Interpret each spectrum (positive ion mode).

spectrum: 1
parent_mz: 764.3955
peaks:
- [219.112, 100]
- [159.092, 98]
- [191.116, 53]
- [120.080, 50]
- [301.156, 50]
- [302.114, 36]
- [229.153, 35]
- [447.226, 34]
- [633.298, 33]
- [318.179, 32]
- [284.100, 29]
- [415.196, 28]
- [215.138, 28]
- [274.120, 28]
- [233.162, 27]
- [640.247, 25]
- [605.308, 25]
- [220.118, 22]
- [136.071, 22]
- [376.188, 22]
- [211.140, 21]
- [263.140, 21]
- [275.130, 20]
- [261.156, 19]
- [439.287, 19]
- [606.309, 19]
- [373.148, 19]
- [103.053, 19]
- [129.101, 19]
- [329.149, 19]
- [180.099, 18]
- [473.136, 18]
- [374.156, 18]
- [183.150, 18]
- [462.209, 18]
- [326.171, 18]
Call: Ion C39H54N7O9+, likely [M+H]+ of C39H53N7O9; structure open. This scan alone may not settle the call. Confidence 0.77. It comes off at 3.1 min.
Fragment ions: 633.298 C33H41N6O7+; 473.136 C26H21N2O7+; 318.179 C17H24N3O3+; 263.140 C14H19N2O3+; 261.156 C10H21N4O4+; 219.112 C12H15N2O2+; 215.138 C10H19N2O3+; 211.140 C6H19N4O4+; 159.092 C10H11N2+; 136.071 C3H10N3O3+; 129.101 C6H13N2O+; 120.080 C8H10N+; 103.053 C8H7+

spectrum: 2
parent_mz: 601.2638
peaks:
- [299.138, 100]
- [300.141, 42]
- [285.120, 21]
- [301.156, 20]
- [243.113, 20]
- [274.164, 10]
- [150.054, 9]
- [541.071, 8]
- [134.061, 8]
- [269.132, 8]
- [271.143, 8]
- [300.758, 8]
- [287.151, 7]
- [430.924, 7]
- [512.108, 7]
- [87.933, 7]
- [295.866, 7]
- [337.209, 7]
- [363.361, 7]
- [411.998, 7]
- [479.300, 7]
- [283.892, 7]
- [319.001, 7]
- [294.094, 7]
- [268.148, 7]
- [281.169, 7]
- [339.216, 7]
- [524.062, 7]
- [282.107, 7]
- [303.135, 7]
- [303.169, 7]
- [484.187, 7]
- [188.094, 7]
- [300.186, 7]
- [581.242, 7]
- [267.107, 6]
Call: Tentative composition C33H37N4O7+. Confidence 0.52. It comes off at 4.1 min.
Fragment ions: 484.187 C28H26N3O5+; 303.169 C17H23N2O3+; 299.138 C17H19N2O3+; 287.151 C15H19N4O2+; 282.107 C12H16N3O5+; 281.169 C11H25N2O6+; 274.164 C13H24NO5+; 271.143 C16H19N2O2+; 268.148 C9H22N3O6+; 267.107 C11H15N4O4+; 243.113 C14H15N2O2+; 150.054 C8H8NO2+; 134.061 C8H8NO+

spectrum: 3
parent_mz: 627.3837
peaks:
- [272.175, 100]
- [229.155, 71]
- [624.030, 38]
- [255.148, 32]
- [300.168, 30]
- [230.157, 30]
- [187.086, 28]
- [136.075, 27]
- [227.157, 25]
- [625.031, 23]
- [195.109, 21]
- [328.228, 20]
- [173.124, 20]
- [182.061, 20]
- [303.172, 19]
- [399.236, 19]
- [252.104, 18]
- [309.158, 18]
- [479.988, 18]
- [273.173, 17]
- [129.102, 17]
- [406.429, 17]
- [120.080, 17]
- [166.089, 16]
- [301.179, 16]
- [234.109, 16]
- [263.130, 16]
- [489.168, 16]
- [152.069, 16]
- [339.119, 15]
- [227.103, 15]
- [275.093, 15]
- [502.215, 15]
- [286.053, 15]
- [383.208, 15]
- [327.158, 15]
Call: Ion C33H51N6O6+, likely [M+H]+ of C33H50N6O6; structure open. Class: Polypeptides. This scan alone may not settle the call. Confidence 0.89. It comes off at 3.1 min.
Fragment ions: 383.208 C21H27N4O3+; 328.228 C21H30NO2+; 309.158 C19H21N2O2+; 303.172 C22H23O+; 301.179 C19H25O3+; 275.093 C16H11N4O+; 273.173 C17H23NO2+•; 272.175 C16H22N3O+; 263.130 C18H17NO+•; 255.148 C16H19N2O+; 229.155 C11H21N2O3+; 195.109 C5H15N4O4+; 187.086 C11H11N2O+; 152.069 C8H10NO2+; 136.075 C8H10NO+; 129.102 C6H13N2O+; 120.080 C8H10N+

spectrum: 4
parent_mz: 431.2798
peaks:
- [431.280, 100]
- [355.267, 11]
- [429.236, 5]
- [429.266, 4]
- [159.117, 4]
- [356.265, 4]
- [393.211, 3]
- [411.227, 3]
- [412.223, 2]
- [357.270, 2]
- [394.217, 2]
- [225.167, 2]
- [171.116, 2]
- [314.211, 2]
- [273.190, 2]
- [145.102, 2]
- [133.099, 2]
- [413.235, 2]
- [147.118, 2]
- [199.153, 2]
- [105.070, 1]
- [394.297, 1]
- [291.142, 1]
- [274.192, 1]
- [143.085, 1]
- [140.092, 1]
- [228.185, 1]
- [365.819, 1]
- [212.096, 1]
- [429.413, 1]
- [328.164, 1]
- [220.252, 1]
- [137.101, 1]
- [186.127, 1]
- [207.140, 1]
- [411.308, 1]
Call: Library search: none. No formula scored well. By mass alone: 171.116 C13H15+, 159.117 C12H15+, 145.102 C11H13+, 143.085 C11H11+, 140.092 C5H10N5+, 105.070 C8H9+. It comes off at 4.1 min.

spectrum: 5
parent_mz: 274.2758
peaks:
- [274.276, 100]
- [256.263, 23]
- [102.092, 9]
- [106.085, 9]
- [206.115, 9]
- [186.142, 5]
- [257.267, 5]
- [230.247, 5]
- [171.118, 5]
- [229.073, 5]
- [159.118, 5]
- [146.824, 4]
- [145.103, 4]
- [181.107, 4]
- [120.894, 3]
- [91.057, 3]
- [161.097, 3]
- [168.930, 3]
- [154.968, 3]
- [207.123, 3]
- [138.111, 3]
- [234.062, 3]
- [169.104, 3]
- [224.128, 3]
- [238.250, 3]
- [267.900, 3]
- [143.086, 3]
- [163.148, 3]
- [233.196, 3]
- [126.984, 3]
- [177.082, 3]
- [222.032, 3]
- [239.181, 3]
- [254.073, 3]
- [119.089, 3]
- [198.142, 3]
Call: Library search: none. No formula scored well. It comes off at 4.1 min.

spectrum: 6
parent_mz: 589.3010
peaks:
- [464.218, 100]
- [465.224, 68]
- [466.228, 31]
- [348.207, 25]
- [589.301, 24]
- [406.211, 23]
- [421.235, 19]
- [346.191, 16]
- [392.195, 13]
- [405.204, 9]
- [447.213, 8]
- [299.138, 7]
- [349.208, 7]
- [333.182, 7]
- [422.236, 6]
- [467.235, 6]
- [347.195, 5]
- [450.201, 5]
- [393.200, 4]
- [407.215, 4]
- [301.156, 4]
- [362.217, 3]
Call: Ion C33H41N4O6+, likely [M+H]+ of C33H40N4O6; structure open. Confidence 0.86. It comes off at 3.4 min.
Fragment ions: 589.301 C33H41N4O6+ (precursor); 465.224 C28H33O6+; 450.201 C25H28N3O5+; 447.213 C28H31O5+; 406.211 C24H28N3O3+; 405.204 C26H29O4+; 392.195 C23H26N3O3+; 348.207 C22H26N3O+; 346.191 C22H24N3O+; 299.138 C17H19N2O3+
Candidates for C33H40N4O6 [M+H]+, with the chance of each: CC=C1C(=CC2=NC(=Cc3[nH]c(CC4NC(=O)C(CC)=C4C)c(C)c3CCC(=O)O)C(CCC(=O)O)=C2C)NC(=O)C1C (in silico): 0.13; something else: 0.87

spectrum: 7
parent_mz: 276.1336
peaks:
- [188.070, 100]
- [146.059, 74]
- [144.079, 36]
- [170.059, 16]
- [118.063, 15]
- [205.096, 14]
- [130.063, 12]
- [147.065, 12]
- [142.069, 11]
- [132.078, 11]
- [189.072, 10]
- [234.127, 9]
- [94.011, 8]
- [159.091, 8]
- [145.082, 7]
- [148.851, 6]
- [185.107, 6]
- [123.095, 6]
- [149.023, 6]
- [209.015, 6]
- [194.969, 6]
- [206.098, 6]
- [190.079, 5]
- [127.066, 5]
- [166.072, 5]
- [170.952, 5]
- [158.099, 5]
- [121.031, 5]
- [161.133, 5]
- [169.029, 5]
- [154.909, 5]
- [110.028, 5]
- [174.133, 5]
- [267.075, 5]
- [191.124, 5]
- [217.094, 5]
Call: Tentatively Alanyl-tryptophan, CC(N)C(=O)NC(Cc1c[nH]c2ccccc12)C(=O)O or a related isomer (C14H17N3O3, [M+H]+). Class: Carboxylic acids and derivatives. Confidence 0.68. It comes off at 2.0 min.
Fragment ions: 205.096 C11H13N2O2+ (loss of C3H5NO); 188.070 C11H10NO2+ (loss of C3H8N2O); 185.107 C12H13N2+ (loss of C2H5NO3); 170.059 C11H8NO+; 161.133 C12H17+; 159.091 C10H11N2+; 149.023 C8H5O3+; 146.059 C9H8NO+; 144.079 C10H10N+
Candidates for C14H17N3O3 [M+H]+, with the chance of each: Alanyl-tryptophan, CC(N)C(=O)NC(Cc1c[nH]c2ccccc12)C(=O)O: 0.68; something else: 0.32

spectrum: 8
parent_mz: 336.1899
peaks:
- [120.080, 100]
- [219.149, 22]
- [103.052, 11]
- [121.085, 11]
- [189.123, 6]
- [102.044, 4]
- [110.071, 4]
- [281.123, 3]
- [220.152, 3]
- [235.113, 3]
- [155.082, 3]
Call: Ion C17H26N3O4+, likely [M+H]+ of C17H25N3O4; structure open. Confidence 0.82. It comes off at 2.1 min.
Fragment ions: 219.149 C13H19N2O+; 189.123 C8H17N2O3+; 120.080 C8H10N+
Candidates for C17H25N3O4 [M+H]+, with the chance of each: Phe-Val-Ala, CC(NC(=O)C(NC(=O)C(N)Cc1ccccc1)C(C)C)C(=O)O: 0.07; Phe-Ala-Val, CC(NC(=O)C(N)Cc1ccccc1)C(=O)NC(C(=O)O)C(C)C: 0.07; Phe-Gly-Ile, CCC(C)C(NC(=O)CNC(=O)C(N)Cc1ccccc1)C(=O)O: 0.07; something else: 0.79

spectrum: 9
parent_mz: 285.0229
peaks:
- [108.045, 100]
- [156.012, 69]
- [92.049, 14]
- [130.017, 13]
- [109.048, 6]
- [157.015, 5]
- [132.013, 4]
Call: Likely Sulfachloropyridazine, Nc1ccc(S(=O)(=O)Nc2ccc(Cl)nn2)cc1 (C10H9ClN4O2S, [M+H]+). Confidence 0.84. It comes off at 2.7 min.
Fragment ions: 156.012 C6H6NO2S+ from *S(=O)(=O)c1ccc(N)cc1; 130.017 C4H5ClN3+ from *Nc1ccc(Cl)nn1; 108.045 C6H6NO+; 92.049 C6H6N+ from *c1ccc(N)cc1
Candidates for C10H9ClN4O2S [M+H]+, with the chance of each: Sulfachloropyridazine, Nc1ccc(S(=O)(=O)Nc2ccc(Cl)nn2)cc1: 0.84; Sulfaclozine, Nc1ccc(S(=O)(=O)Nc2cncc(Cl)n2)cc1: 0.06; something else: 0.10

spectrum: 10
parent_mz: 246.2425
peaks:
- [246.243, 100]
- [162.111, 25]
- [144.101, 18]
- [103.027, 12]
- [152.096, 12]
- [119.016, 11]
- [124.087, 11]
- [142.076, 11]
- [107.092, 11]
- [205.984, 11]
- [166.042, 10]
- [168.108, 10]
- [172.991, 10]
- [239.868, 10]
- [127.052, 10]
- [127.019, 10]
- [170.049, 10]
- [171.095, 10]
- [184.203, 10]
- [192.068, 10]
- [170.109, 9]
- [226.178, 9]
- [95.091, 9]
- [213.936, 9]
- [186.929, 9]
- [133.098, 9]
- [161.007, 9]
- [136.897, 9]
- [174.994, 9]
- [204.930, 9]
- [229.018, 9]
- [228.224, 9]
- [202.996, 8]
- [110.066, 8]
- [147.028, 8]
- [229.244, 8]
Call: Tentative composition C14H32NO2+. Much of the strong signal is not assigned to this ion. It comes off at 3.4 min.

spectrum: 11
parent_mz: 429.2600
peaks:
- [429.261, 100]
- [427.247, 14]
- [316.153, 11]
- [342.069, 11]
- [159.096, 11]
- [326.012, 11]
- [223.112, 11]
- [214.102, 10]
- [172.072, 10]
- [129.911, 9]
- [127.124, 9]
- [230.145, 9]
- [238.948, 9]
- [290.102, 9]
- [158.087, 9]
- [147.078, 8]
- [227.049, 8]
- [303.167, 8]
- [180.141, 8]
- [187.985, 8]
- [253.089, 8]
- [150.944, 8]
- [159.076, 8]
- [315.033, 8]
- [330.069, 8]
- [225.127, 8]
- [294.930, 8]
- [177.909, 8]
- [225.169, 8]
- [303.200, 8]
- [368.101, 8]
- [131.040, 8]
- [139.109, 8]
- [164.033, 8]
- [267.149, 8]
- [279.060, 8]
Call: Tentative composition C24H38NaO5+. This scan alone may not settle the call. It comes off at 3.8 min.

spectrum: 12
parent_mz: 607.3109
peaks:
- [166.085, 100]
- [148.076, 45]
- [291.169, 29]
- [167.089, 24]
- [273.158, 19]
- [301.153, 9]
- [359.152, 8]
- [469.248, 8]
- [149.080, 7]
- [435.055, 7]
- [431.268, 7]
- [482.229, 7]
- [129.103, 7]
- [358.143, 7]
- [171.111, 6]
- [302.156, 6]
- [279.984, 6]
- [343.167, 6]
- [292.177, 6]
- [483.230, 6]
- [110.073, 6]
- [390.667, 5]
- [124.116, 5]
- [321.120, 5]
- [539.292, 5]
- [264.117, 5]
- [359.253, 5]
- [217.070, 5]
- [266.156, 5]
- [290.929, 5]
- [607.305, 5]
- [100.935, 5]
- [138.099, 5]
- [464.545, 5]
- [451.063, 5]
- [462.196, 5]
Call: Tentative composition C33H43N4O7+. This scan alone may not settle the call. Confidence 0.87. It comes off at 3.6 min.
Fragment ions: 607.305 C33H43N4O7+ (precursor); 469.248 C30H33N2O3+; 431.268 C28H35N2O2+; 359.253 C18H35N2O5+; 359.152 C14H23N4O7+; 358.143 C23H20NO3+; 343.167 C24H23O2+; 301.153 C17H21N2O3+; 291.169 C16H23N2O3+; 273.158 C16H21N2O2+; 264.117 C9H18N3O6+; 171.111 C8H15N2O2+; 166.085 C9H12NO2+; 148.076 C9H10NO+

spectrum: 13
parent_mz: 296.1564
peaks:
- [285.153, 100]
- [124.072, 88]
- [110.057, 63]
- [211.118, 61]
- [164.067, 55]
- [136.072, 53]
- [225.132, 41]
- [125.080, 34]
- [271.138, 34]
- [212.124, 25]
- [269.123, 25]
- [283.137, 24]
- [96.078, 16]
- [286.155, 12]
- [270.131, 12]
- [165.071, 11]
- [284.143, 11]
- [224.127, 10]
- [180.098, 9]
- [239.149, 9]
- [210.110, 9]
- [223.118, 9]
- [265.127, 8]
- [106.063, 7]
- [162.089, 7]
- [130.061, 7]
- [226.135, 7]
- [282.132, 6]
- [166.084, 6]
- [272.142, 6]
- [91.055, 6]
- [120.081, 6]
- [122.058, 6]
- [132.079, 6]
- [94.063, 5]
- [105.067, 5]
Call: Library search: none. No formula scored well. By mass alone: 91.055 C7H7+. It comes off at 3.0 min.

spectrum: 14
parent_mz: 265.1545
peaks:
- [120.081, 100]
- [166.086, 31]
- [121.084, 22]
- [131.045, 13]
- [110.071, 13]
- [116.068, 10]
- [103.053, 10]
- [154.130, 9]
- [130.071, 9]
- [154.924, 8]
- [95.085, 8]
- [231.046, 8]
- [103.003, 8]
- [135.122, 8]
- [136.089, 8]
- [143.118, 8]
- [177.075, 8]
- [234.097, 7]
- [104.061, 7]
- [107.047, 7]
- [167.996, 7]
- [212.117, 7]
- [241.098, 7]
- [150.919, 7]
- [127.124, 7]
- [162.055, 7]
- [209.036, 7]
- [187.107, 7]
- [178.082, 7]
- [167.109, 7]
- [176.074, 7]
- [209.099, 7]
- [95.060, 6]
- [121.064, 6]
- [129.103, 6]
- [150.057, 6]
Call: Ion C14H21N2O3+, likely [M+H]+ of C14H20N2O3; structure open. Confidence 0.80. It comes off at 2.2 min.
Fragment ions: 187.107 C8H15N2O3+ (loss of C6H6); 166.086 C9H12NO2+ (loss of C5H9NO); 162.055 C9H8NO2+; 143.118 C7H15N2O+; 131.045 C4H7N2O3+; 129.103 C6H13N2O+; 121.064 C8H9O+; 120.081 C8H10N+; 103.053 C8H7+; 95.085 C7H11+; 95.060 C5H7N2+
Candidates for C14H20N2O3 [M+H]+, with the chance of each: 2-(5-aminopentanoylamino)-3-phenylpropanoic acid, NCCCCC(=O)NC(Cc1ccccc1)C(=O)O: 0.21; Phenamide, CC(C)(N)CC(=O)NC(Cc1ccccc1)C(=O)O: 0.04; 2-(butan-2-ylcarbamoylamino)-3-phenylpropanoic acid, CCC(C)NC(=O)NC(Cc1ccccc1)C(=O)O: 0.03; 2-(4-aminopentanoylamino)-3-phenylpropanoic acid, CC(N)CCC(=O)NC(Cc1ccccc1)C(=O)O: 0.03; something else: 0.69

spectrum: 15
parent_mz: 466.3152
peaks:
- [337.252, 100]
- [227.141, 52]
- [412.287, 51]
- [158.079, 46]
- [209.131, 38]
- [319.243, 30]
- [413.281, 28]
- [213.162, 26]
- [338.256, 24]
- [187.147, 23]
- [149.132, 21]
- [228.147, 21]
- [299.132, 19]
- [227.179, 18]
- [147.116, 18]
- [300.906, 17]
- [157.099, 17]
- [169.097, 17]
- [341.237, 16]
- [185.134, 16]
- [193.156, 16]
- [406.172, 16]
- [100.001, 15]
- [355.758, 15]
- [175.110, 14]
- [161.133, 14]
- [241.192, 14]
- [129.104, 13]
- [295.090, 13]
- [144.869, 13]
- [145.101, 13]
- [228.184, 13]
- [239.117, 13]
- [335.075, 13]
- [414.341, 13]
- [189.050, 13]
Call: Likely glycocholic acid, CC(CCC(=O)NCC(=O)O)C1CCC2C3C(O)CC4CC(O)CCC4(C)C3CC(O)C12C (C26H43NO6, [M+H]+). It comes off at 3.6 min.

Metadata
Organism: Homo sapiens
Acquired on: maXis
Preparation in this study: C18 reversed-phase LC-MS/MS, positive polarity, maXis instrument.
Run details: clinical group: inflammatory bowel disease; method: C18 LC-MS/MS, positive mode, maXis; material: stool
Data set: IBD Biobank Stool Samples - C18-LC-MS/MS Positive Polarity
Keywords: Human, IBD, Stool
